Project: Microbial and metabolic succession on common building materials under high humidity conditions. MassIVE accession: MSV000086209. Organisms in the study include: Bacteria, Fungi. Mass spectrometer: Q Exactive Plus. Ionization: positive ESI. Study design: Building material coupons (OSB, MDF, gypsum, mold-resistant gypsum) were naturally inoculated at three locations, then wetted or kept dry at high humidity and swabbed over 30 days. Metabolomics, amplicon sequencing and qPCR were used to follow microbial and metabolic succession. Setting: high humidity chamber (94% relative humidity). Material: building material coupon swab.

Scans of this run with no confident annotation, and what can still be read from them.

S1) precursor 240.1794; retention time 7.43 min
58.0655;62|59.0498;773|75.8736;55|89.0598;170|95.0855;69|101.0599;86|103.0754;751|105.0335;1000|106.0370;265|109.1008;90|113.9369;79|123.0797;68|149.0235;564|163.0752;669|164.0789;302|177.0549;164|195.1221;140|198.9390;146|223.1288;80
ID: Precursor loses C2H7N to 195.1221. Fragments: 103.0754 C5H11O2+, 59.0498 C3H7O+. Composition C10H26NO5+; not identified further.

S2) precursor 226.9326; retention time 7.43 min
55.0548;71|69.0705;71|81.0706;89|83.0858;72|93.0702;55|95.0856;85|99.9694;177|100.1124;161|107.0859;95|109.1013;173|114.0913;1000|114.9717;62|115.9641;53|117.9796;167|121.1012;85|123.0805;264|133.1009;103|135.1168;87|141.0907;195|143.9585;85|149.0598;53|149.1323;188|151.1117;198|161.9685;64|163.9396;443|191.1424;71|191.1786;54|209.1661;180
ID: Unassigned.

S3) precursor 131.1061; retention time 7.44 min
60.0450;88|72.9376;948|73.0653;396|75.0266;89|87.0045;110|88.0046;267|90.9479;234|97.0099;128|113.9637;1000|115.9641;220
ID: Ion C7H15O2+, likely [M+H]+ of C7H14O2; structure open. Some main peaks are unassigned, so the spectrum may be mixed.

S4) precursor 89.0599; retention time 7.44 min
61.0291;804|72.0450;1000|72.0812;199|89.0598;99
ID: Precursor loses C2H4 to 61.0291. Composition C4H9O2+; not identified further. This scan alone may not settle the call. Some main peaks are unassigned, so the spectrum may be mixed.

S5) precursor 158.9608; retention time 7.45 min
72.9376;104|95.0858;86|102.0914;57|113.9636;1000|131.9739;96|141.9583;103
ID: Likely inorganic or metal-containing ion.

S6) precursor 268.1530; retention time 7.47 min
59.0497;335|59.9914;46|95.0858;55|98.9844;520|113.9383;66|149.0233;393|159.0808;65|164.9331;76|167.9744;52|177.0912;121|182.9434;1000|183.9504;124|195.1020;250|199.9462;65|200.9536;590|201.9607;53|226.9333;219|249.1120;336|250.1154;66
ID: Precursor loses C3H9NO2 to 177.0912. Ion formula probably C14H22NO4+. This ion alone may not settle the call. Some main peaks are unassigned, so the spectrum may be mixed.

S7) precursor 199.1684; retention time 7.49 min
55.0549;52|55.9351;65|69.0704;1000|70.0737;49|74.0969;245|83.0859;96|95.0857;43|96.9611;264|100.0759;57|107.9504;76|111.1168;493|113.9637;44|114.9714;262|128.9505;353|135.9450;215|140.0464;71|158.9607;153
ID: Ion C12H23O2+, likely [M+H]+ of C12H22O2; structure open.

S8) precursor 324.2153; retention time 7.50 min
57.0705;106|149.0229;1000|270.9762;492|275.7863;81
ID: Main product ions: 149.0229 C8H5O3+, 57.0705 C4H9+. Ion formula probably C18H30NO4+. Class: Benzene and substituted derivatives.
